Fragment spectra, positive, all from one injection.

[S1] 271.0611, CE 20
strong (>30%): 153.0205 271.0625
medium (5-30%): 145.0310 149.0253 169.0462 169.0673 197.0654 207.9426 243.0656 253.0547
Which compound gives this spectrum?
Tentative composition C15H11O5+. Retention time: 0.4 min.

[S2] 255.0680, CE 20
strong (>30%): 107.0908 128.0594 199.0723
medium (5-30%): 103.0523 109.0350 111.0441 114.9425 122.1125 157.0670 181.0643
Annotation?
No confident match or formula. Retention time: 0.4 min.

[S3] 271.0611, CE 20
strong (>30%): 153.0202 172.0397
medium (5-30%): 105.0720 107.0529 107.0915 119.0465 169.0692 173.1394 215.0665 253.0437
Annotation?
No annotation. Retention time: 0.4 min.

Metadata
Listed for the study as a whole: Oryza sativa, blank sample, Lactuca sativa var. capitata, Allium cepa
Instrument: Waters Xevo G2 Q-Tof
Sample: tissue: seed; strain: B01167; organism: Glycine soja
Data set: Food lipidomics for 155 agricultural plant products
